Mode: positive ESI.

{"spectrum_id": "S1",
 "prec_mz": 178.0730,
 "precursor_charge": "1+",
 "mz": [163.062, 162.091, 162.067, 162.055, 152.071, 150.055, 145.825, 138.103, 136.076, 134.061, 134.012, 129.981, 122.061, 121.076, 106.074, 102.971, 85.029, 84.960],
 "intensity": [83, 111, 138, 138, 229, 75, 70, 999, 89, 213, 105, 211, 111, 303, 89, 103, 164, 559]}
By mass alone: 163.062 C7H7N4O+, 136.076 C8H10NO+, 122.061 C7H8NO+, 121.076 C7H9N2+, 85.029 C4H5O2+. No confident formula. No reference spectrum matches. Observed at 6.6 min.

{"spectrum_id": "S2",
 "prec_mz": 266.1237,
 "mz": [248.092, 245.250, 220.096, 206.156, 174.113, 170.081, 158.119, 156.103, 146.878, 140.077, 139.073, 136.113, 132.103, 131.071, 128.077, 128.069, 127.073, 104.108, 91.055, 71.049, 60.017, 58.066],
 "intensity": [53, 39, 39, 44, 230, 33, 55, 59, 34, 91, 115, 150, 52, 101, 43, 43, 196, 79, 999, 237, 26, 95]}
By mass alone: 174.113 C8H16NO3+, 156.103 C8H14NO2+, 132.103 C6H14NO2+, 131.071 C6H11O3+, 104.108 C5H14NO+, 71.049 C4H7O+, 58.066 C3H8N+. Candidate ion formulas, none certain: C10H20NO7+ (52% of fragment height). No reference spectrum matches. Observed at 6.5 min.

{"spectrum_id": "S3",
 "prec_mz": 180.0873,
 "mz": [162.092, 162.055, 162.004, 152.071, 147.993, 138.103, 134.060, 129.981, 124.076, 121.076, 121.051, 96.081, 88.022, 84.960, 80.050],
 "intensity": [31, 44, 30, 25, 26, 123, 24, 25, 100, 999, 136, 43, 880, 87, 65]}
By mass alone: 121.051 C5H5N4+. No confident formula. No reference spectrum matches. Observed at 6.4 min.

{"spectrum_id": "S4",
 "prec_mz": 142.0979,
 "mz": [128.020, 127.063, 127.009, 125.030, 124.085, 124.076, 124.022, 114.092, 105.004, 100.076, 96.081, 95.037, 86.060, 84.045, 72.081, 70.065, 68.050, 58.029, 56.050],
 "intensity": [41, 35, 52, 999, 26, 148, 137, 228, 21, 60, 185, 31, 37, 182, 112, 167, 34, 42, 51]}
The ion is C6H12N3O+. Observed at 6.6 min.

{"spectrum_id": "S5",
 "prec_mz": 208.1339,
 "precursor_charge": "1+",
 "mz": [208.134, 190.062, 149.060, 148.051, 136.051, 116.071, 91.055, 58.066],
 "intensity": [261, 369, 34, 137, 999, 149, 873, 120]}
Likely formula C12H18NO2 ([M]+, ion C12H18NO2+). Observed at 6.4 min.

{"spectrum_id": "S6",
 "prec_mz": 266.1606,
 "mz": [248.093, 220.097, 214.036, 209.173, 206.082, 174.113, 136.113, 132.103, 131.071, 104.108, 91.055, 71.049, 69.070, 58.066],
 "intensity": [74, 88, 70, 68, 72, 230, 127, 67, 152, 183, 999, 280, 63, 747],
 "annotation": ["", "", "", "", "", "C8H16NO3+ (loss of C3H8O3)", "C9H14N+", "C6H14NO2+", "C6H11O3+", "C5H14NO+", "C7H7+", "C4H7O+", "C5H9+", "C3H8N+"]}
Best ion formula, uncertain: C11H24NO6+. This scan alone may not settle the call. Observed at 6.4 min.

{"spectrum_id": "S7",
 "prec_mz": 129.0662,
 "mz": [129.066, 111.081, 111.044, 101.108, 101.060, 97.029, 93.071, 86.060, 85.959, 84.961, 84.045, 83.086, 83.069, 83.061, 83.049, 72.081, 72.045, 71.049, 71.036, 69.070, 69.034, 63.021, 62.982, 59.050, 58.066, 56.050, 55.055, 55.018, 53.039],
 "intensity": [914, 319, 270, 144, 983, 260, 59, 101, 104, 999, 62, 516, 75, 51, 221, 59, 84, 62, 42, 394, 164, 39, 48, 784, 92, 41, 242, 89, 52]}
The ion is C5H9N2O2+. Observed at 6.4 min.

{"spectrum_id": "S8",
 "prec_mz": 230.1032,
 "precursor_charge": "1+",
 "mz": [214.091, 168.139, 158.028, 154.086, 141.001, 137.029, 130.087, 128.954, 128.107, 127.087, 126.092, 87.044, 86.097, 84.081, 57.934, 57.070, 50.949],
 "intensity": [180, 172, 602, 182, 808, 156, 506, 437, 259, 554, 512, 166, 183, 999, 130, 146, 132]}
Best ion formula, uncertain: C10H16NO5+. Some main peaks are unassigned, so the spectrum may be mixed. Observed at 6.4 min.

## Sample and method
Instrument: Q Exactive
Preparation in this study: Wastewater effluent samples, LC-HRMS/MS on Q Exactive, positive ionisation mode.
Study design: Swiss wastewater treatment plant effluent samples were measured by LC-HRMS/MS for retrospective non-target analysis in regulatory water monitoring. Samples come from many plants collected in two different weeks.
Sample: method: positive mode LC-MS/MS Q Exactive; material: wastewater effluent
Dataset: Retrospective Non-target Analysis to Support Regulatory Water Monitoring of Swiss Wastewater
